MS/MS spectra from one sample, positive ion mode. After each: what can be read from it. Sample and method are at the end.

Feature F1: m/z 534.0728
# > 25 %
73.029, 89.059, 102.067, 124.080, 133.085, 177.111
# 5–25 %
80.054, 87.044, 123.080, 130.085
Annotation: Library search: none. No confident formula. Fragments with one fitting formula: 89.059 C4H9O2+, 87.044 C4H7O2+, 73.029 C3H5O2+. Often a marker: 89.059 (polyethylene glycol unit); isomers are possible. Eluted at 4.8 min.

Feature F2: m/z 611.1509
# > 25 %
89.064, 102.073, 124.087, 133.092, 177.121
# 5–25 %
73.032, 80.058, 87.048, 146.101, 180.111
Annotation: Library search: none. No confident formula. Eluted at 4.8 min.

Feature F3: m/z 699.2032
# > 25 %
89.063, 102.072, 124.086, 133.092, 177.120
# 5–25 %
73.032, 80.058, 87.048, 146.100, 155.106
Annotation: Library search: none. No confident formula. Eluted at 4.9 min.

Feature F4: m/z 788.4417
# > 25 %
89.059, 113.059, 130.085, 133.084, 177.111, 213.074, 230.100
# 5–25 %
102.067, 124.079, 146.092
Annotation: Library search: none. No confident formula. Fragments with one fitting formula: 89.059 C4H9O2+. Often a marker: 89.059 (polyethylene glycol unit); isomers are possible. Eluted at 5.1 min.

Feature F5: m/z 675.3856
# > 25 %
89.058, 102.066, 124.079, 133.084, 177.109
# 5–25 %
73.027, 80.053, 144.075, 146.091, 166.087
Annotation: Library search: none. No confident formula. Fragments with one fitting formula: 144.075 C5H10N3O2+, 89.058 C4H9O2+, 73.027 C3H5O2+. Often a marker: 89.058 (polyethylene glycol unit); isomers are possible. Eluted at 5.2 min.

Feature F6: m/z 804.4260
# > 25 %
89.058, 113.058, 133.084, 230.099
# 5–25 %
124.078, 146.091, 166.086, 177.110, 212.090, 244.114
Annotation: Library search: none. No confident formula. Fragments with one fitting formula: 89.058 C4H9O2+. Often a marker: 89.058 (polyethylene glycol unit); isomers are possible. Eluted at 5.2 min.

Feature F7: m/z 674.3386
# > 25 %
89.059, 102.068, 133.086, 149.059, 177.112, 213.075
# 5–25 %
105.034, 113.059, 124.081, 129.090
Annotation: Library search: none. No confident formula. Fragments with one fitting formula: 89.059 C4H9O2+. Often a marker: 89.059 (polyethylene glycol unit); isomers are possible. Eluted at 5.3 min.

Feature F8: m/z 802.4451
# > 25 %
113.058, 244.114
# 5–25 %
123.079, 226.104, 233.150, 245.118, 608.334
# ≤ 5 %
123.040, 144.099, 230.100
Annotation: Ion C40H68NO15+, likely [M+H]+ of C40H67NO15; structure open. Eluted at 5.5 min.
Fragment ions: 113.058 = C6H9O2+; 233.150 = C15H21O2+; 244.114 = C18H14N+; 608.334 = C32H50NO10+

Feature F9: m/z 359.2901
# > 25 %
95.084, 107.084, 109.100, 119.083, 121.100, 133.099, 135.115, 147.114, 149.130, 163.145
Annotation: Tentative composition C24H39O2+. Another ion of the same compound would help confirm this. Eluted at 5.7 min.
Fragment ions: 95.084 = C7H11+; 107.084 = C8H11+; 109.100 = C8H13+; 121.100 = C9H13+; 133.099 = C10H13+; 135.115 = C10H15+; 147.114 = C11H15+

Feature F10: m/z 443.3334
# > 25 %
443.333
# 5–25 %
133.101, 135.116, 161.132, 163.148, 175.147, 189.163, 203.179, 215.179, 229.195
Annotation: Tentative composition C23H48NaO6+. Another ion of the same compound would help confirm this. Eluted at 7.2 min.
Fragment ions: 133.101 = C10H13+; 135.116 = C10H15+; 161.132 = C12H17+; 163.148 = C12H19+; 175.147 = C13H19+; 189.163 = C14H21+; 203.179 = C15H23+; 215.179 = C16H23+; 229.195 = C17H25+; 443.333 = C23H48NaO6+ precursor

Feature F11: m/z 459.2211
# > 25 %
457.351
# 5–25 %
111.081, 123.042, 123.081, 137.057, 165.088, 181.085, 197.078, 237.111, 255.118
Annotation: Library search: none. No confident formula. Eluted at 7.5 min.

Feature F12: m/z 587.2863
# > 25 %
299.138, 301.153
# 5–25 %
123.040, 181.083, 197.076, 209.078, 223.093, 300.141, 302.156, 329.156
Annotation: Tentative composition C33H39N4O6+. Likely class: Tetrapyrroles and derivatives. Eluted at 8.9 min.
Possible structures for C33H38N4O6 [M+H]+ (probability): C=CC1=C(C)C(=O)NC1=Cc1[nH]c(Cc2[nH]c(CC3=NC(=O)C(CC)=C3C)c(C)c2CCC(=O)O)c(CCC(=O)O)c1C: 0.05; CCC1=C(C)C(Cc2[nH]c(Cc3[nH]c(CC4=NC(=O)C(C)=C4CC)c(C)c3C=CC(=O)O)c(CCC(=O)O)c2C)=NC1=O: 0.05; C=Cc1c(CC2=NC(=O)C(CCC(=O)O)=C2C)[nH]c(Cc2[nH]c(CC3=NC(=O)C(CCC(=O)O)=C3C)c(C)c2CC)c1C: 0.04; none of these: 0.86
Fragment ions: 123.040 = C2H7N2O4+; 197.076 = C5H13N2O6+; 223.093 = C7H15N2O6+; 299.138 = C17H19N2O3+; 301.153 = C17H21N2O3+; 329.156 = C23H21O2+

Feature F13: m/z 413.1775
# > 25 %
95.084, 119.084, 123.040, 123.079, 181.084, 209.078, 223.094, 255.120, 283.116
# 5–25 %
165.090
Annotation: Ion C18H30NaO9+, likely [M+Na]+ of C18H30O9; structure open. Eluted at 9.4 min.
Fragment ions: 123.040 = C5H8NaO2+

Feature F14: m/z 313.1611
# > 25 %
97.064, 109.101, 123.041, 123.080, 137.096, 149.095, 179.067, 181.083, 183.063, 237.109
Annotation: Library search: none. No confident formula. Eluted at 9.7 min.

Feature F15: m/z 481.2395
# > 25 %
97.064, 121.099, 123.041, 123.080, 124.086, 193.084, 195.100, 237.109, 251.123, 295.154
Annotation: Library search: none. Tentative formulas, best first: C23H38NaO9+ (score 0.13, explains 95%). Eluted at 10.1 min.

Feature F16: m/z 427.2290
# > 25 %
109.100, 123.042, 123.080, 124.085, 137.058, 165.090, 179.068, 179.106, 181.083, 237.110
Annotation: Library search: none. Tentative formulas, best first: C20H36NaO8+ (score 0.14, explains 100%). Eluted at 10.1 min.

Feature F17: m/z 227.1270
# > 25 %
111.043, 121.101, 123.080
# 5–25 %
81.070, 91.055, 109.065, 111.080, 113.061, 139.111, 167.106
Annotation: Ion C12H19O4+, likely [M+H]+ of C12H18O4; structure open. Eluted at 10.4 min.
Fragment ions: 81.070 = C6H9+; 91.055 = C7H7+; 109.065 = C7H9O+; 111.043 = C6H7O2+; 111.080 = C7H11O+; 113.061 = C6H9O2+; 121.101 = C9H13+; 139.111 = C9H15O+ (loss of C3H4O3); 167.106 = C10H15O2+ (loss of C2H4O2)

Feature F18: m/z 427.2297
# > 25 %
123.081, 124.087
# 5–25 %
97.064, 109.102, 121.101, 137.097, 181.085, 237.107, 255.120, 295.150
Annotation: Tentative composition C20H36NaO8+. The call may need more than this one scan. Eluted at 11.2 min.
Fragment ions: 97.064 = C6H9O+; 109.102 = C8H13+; 121.101 = C9H13+; 137.097 = C9H13O+; 237.107 = C11H18NaO4+; 295.150 = C14H24NaO5+

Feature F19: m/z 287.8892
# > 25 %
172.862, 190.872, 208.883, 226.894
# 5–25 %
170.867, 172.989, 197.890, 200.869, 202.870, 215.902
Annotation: Reads as inorganic or metal-containing ion. Eluted at 13.5 min.

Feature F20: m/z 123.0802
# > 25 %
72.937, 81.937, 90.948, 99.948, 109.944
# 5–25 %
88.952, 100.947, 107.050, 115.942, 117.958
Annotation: Tentative composition C8H11O+. The call may need more than this one scan. Much of the strong signal is not assigned to this ion. Eluted at 13.6 min.

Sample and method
Organism: Homo sapiens
Instrument: maXis
Extract: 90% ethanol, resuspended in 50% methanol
Method: C18 RP-UHPLC, positive ESI, Bruker maXis Impact HD
Material: feces (swab extract)
Project: feeding study
Accession: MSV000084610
